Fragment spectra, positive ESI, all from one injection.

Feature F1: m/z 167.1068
167.1069 46 C10H15O2+ (precursor)
149.0963 66 C10H13O+ (H2O lost)
143.9969 7
131.0856 6 C10H11+ (2 H2O lost)
127.0753 4 C7H11O2+ (C3H4 lost)
125.0963 4
121.1012 18
120.9809 14
109.0648 31 C7H9O+ (C3H6O lost)
109.0534 5
107.0856 65 C8H11+ (C2H4O2 lost)
105.0700 5 C8H9+ (C2H6O2 lost)
102.9703 25
97.0649 4 C6H9O+ (C4H6O lost)
95.0492 7 C6H7O+ (C4H8O lost)
93.0700 10 C7H9+ (C3H6O2 lost)
84.9599 100
81.0701 10 C6H9+ (C4H6O2 lost)
79.0545 8 C6H7+ (C4H8O2 lost)
71.0495 5 C4H7O+ (C6H8O lost)
What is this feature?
Ion formula C10H15O2+; adduct and structure open. Possibly formed in the source. Retention 2.4 min.

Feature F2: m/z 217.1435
217.1439 89 C11H21O4+ (precursor)
198.1853 14
189.9960 32
183.1018 17 C10H15O3+ (CH6O lost)
182.0088 26
171.9852 11
156.0115 34
153.0913 13 C9H13O2+ (C2H8O2 lost)
150.0281 30
144.1385 17
125.0962 63
108.0445 15
107.0856 40 C8H11+
97.1013 100 C7H13+
93.0575 15
83.0858 34 C6H11+
81.0701 23 C6H9+
79.0545 33 C6H7+
69.0703 17 C5H9+
67.0547 15 C5H7+
57.0341 26 C3H5O+
55.0548 55 C4H7+
Best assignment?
Tentatively the lipid MG 8:1 (C11H20O4, [M+H]+). Retention 2.2 min.

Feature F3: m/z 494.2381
298.1516 5
297.1480 57 C19H21O3+
280.1413 9
279.1378 100
253.1222 5 C17H17O2+
237.0913 16 C16H13O2+
225.0913 14 C15H13O2+
211.0755 19 C14H11O2+
199.0754 8 C13H11O2+
191.1067 5 C12H15O2+
180.0865 5 C6H14NO5+
177.0911 18 C11H13O2+
159.0806 4 C11H11O+
145.0496 11 C6H9O4+
133.0649 45 C9H9O+
131.0492 15 C9H7O+
127.0391 8 C6H7O3+
107.0492 18 C7H7O+
97.0285 8 C5H5O2+
85.0286 29 C4H5O2+
71.0496 4 C4H7O+
Best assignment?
Ion C25H36NO9+, likely [M+NH4]+ of C25H32O9; structure open. Class: Lignan glycosides. Retention 2.3 min.
Possible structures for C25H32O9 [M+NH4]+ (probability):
  OCC1OC(Oc2ccc3cc2Oc2ccc(cc2)CCC(O)CC(O)CC3)C(O)C(O)C1O (in silico), p=0.10
  not listed, p=0.90

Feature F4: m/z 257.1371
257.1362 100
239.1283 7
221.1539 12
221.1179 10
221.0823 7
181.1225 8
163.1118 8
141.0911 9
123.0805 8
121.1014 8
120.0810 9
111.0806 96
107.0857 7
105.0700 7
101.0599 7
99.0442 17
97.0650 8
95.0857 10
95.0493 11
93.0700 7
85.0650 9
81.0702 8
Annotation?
Formula candidates: C13H21O5+ (90% of fragment height). If right, neutral C13H20O5, [M+H]+. Under C13H21O5+: assigned ions: 239.1283 C13H19O4+, 221.1179 C13H17O3+, 181.1225 C11H17O2+, 163.1118 C11H15O+, 141.0911 C8H13O2+, 111.0806 C7H11O+, 107.0857 C8H11+, 105.0700 C8H9+, 101.0599 C5H9O2+, 99.0442 C5H7O2+, 97.0650 C6H9O+, 95.0857 C7H11+, 95.0493 C6H7O+, 93.0700 C7H9+, 85.0650 C5H9O+, 81.0702 C6H9+. Retention 2.3 min.

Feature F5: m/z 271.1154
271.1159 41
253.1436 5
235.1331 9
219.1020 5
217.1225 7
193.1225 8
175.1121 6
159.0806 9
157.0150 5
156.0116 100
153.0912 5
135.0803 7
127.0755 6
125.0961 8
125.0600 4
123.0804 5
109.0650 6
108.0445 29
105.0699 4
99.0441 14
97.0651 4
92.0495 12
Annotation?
Ion formula probably C11H20NaO6+. The call may need more than this one scan. Some main peaks are unassigned, so the spectrum may be mixed. Retention 2.3 min.

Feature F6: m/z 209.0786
209.0787 100 C9H14NaO4+ (precursor)
173.1327 8
151.1120 20
151.0756 6 C9H11O2+ (H3NaO2 lost)
150.0997 6
149.0963 11
143.9969 8
133.1013 13
131.0857 9
123.0805 24
121.1013 9
119.0856 13
109.0649 10 C7H9O+
107.0857 8 C8H11+
105.0700 31 C8H9+
102.9703 6
99.0442 11 C5H7O2+
95.0856 6 C7H11+
93.0700 8 C7H9+
85.0650 6 C5H9O+
84.9599 21
71.0495 17 C4H7O+
Identity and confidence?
Ion formula probably C9H14NaO4+. Retention 2.2 min.

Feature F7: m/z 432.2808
415.2541 13 C18H39O10+ (NH3 lost)
177.1123 17 C8H17O4+
133.0860 64
89.0599 100 C4H9O2+
87.0443 6 C4H7O2+
Which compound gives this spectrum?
[M+NH4]+ of C18H38O10, probably Nonaethylene glycol, OCCOCCOCCOCCOCCOCCOCCOCCOCCO. Retention 2.2 min.
Possible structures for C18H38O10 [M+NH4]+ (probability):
  Nonaethylene glycol, OCCOCCOCCOCCOCCOCCOCCOCCOCCO, p=0.88
  not listed, p=0.12

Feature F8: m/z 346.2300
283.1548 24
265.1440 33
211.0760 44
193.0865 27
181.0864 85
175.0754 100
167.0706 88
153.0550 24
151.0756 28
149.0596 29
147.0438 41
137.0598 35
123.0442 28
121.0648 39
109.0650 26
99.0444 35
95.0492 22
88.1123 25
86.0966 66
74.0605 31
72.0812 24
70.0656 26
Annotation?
Fragments with one fitting formula: 99.0444 C5H7O2+, 88.1123 C5H14N+, 86.0966 C5H12N+, 74.0605 C3H8NO+, 72.0812 C4H10N+, 70.0656 C4H8N+. Retention 2.1 min.

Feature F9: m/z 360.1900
360.1905 6 C19H26N3O4+ (precursor)
245.1285 26 C14H17N2O2+
217.1339 35 C13H17N2O+
213.1236 57 C10H17N2O3+
120.0809 36 C8H10N+
116.0707 17 C5H10NO2+
86.0966 5 C5H12N+
70.0655 100 C4H8N+
Identity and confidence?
[M+H]+ of C19H25N3O4; probably Phe-Pro-Pro, NC(Cc1ccccc1)C(=O)N1CCCC1C(=O)N1CCCC1C(=O)O or a near isomer. Retention 2.3 min.
Possible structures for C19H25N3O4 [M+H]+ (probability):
  Phe-Pro-Pro, NC(Cc1ccccc1)C(=O)N1CCCC1C(=O)N1CCCC1C(=O)O, p=0.75
  not listed, p=0.25

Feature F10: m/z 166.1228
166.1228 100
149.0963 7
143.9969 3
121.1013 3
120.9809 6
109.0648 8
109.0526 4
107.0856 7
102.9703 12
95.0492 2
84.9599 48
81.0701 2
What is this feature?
Ion formula C10H16NO+; adduct and structure open. Retention 2.3 min.

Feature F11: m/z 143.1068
143.1069 6 C8H15O2+ (precursor)
125.0962 31
120.0236 4
107.0856 18 C8H11+ (2 H2O lost)
102.9704 5
97.1013 90 C7H13+ (CH2O2 lost)
88.0233 57
85.0649 6 C5H9O+ (C3H6O lost)
84.9599 19
83.0857 58 C6H11+ (C2H4O2 lost)
83.0494 6 C5H7O+ (C3H8O lost)
81.0701 14 C6H9+ (C2H6O2 lost)
79.0545 9 C6H7+ (C2H8O2 lost)
79.0181 100
71.0495 8 C4H7O+ (C4H8O lost)
70.0129 15
69.0703 14 C5H9+ (C3H6O2 lost)
69.0339 8 C4H5O+ (C4H10O lost)
67.0546 8 C5H7+ (C3H8O2 lost)
56.9653 9
55.0548 85 C4H7+ (C4H8O2 lost)
55.0184 7 C3H3O+ (C5H12O lost)
Best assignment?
Ion formula C8H15O2+; adduct and structure open. Possibly formed in the source. Retention 2.4 min.

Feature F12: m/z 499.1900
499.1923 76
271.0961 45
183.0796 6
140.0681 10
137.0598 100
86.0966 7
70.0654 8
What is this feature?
Formula candidates: C26H31N2O6S+ (89% of fragment height). Fragments with one fitting formula: 86.0966 C5H12N+, 70.0654 C4H8N+. Retention 2.3 min.

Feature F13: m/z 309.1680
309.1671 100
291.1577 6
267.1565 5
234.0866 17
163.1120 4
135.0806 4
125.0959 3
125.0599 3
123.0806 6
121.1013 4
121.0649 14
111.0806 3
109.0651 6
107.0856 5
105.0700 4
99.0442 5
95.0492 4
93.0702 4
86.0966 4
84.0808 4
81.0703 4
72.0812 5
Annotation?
Losses from the precursor: H2O to 291.1577, C2H2O to 267.1565. Fragments with one fitting formula: 109.0651 C7H9O+, 107.0856 C8H11+, 105.0700 C8H9+, 99.0442 C5H7O2+, 93.0702 C7H9+, 86.0966 C5H12N+, 84.0808 C5H10N+, 81.0703 C6H9+, 72.0812 C4H10N+. Retention 2.3 min.

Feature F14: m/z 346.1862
211.0755 19
173.0598 5 C11H9O2+
149.0963 37 C10H13O+
145.0496 6 C6H9O4+
127.0390 5 C6H7O3+
107.0492 100 C7H7O+
85.0286 18 C4H5O2+
What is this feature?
Tentatively Rhododendrin, CC(CCc1ccc(O)cc1)OC1OC(CO)C(O)C(O)C1O or a related isomer (C16H24O7, [M+NH4]+). Retention 2.2 min.
Possible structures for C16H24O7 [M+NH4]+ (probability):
  Rhododendrin, CC(CCc1ccc(O)cc1)OC1OC(CO)C(O)C(O)C1O, p=0.69
  CC(O)CCc1ccc(OC2OC(CO)C(O)C(O)C2O)cc1, p=0.06
  not listed, p=0.25

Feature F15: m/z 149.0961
149.0963 100 C10H13O+ (precursor)
132.0037 4
131.0856 18 C10H11+ (H2O lost)
122.0194 25
121.1012 12
121.0649 9 C8H9O+ (C2H4 lost)
121.0283 4
116.0020 3
107.0855 20 C8H11+ (C2H2O lost)
107.0492 4 C7H7O+ (C3H6 lost)
105.9630 5
105.0699 20 C8H9+ (C2H4O lost)
99.0033 6
97.9914 4
95.0858 5 C7H11+ (C3H2O lost)
93.0700 18 C7H9+ (C3H4O lost)
91.0544 16 C7H7+ (C3H6O lost)
81.0700 3 C6H9+ (C4H4O lost)
79.0545 9 C6H7+ (C4H6O lost)
69.0339 8 C4H5O+ (C6H8 lost)
56.9654 13
55.0184 4 C3H3O+ (C7H10 lost)
What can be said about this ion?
Ion formula C10H13O+; adduct and structure open. Retention 2.4 min.

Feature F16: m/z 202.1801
202.1802 15 C11H24NO2+ (precursor)
167.1068 23
149.0963 8
143.1068 100 C8H15O2+ (C3H9N lost)
107.0856 8 C8H11+ (C3H13NO2 lost)
Which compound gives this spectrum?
[M]+ of C11H24NO2, probably Hexanoylcholine, CCCCCC(=O)OCC[N+](C)(C)C. Retention 2.4 min.
Possible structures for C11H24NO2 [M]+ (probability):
  Hexanoylcholine, CCCCCC(=O)OCC[N+](C)(C)C, p=0.72
  not listed, p=0.28

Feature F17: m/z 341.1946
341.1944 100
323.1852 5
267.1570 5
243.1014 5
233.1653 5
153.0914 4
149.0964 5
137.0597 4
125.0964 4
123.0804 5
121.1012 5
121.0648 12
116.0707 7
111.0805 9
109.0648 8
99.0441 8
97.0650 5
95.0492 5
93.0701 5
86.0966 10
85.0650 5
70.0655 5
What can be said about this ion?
Losses from the precursor: H2O to 323.1852. Fragments with one fitting formula: 149.0964 C10H13O+, 116.0707 C5H10NO2+, 97.0650 C6H9O+, 93.0701 C7H9+, 86.0966 C5H12N+, 85.0650 C5H9O+, 70.0655 C4H8N+. Retention 2.3 min.

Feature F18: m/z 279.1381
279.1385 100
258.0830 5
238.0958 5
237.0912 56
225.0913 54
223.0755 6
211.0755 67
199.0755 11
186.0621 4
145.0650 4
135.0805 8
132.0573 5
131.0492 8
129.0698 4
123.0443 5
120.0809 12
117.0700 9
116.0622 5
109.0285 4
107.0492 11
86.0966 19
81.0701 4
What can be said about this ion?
Formula candidates: C11H23N2O4S+ (90% of fragment height). Losses from the precursor: C3H6 to 237.0912, C5H8 to 211.0755. Fragments with one fitting formula: 129.0698 C10H9+, 123.0443 C7H7O2+, 120.0809 C8H10N+, 117.0700 C9H9+, 86.0966 C5H12N+, 81.0701 C6H9+. Retention 2.4 min.

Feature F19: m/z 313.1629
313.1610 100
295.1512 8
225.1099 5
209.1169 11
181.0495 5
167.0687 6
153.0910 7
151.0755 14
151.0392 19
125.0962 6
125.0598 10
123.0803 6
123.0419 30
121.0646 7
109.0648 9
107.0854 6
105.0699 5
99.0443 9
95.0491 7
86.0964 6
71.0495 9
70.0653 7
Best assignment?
Fragments with one fitting formula: 107.0854 C8H11+, 105.0699 C8H9+, 99.0443 C5H7O2+, 86.0964 C5H12N+, 71.0495 C4H7O+, 70.0653 C4H8N+. Retention 2.1 min.

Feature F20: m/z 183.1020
183.1017 27 C10H15O3+ (precursor)
165.0912 48 C10H13O2+ (H2O lost)
159.9694 23
155.1069 12 C9H15O2+ (CO lost)
147.0806 16 C10H11O+ (2 H2O lost)
141.9587 17
137.0962 36 C9H13O+ (CH2O2 lost)
131.9743 48
125.0598 48 C7H9O2+ (C3H6O lost)
123.0805 49
123.0442 22 C7H7O2+ (C3H8O lost)
119.0856 20 C9H11+ (CH2O2 + H2O lost)
113.9638 100
112.0394 14
109.1013 11 C8H13+ (C2H2O3 lost)
99.0442 41 C5H7O2+ (C5H8O lost)
97.0649 21 C6H9O+ (C4H6O2 lost)
95.0856 28 C7H11+ (C3H4O3 lost)
95.0492 21 C6H7O+ (C4H8O2 lost)
93.0700 22 C7H9+ (C3H6O3 lost)
81.0701 14 C6H9+
72.9374 12
Identity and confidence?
Ion formula C10H15O3+; adduct and structure open. Retention 2.2 min.

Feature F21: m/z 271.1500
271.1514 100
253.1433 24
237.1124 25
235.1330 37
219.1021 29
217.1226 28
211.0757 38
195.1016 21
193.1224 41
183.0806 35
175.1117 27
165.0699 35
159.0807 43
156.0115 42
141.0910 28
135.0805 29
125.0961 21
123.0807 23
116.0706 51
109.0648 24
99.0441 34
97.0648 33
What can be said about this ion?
No annotation. Retention 2.4 min.

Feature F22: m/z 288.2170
270.2065 37 C15H28NO3+ (H2O lost)
253.1431 38
235.1329 55
225.1484 35 C13H21O3+ (C2H9NO lost)
217.1226 45
213.1122 29
207.1383 88 C13H19O2+ (C2H11NO2 lost)
195.1017 52
189.1275 34 C13H17O+ (C2H13NO3 lost)
167.1069 40
167.0704 100
163.0756 59
149.0965 32 C10H13O+
135.0808 30 C9H11O+
127.1119 25 C8H15O+
127.0756 26 C7H11O2+
121.0649 44 C8H9O+
109.0650 38 C7H9O+
107.0493 40 C7H7O+
105.0700 41 C8H9+
99.0442 99 C5H7O2+
59.0497 77 C3H7O+
Identity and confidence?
Ion formula probably C15H30NO4+. This scan alone may not settle the call. Retention 2.3 min.

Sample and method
Species: Homo sapiens
Mass spectrometer: Q Exactive
Study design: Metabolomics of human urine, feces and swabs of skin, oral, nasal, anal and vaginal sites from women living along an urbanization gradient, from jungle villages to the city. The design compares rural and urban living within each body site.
Clinical group: healthy
Extract: ethanol-water (9:1)
Method: C18 positive ESI, Q Exactive
Material: vagina
Data set: Amerindians UrbanizationGradient
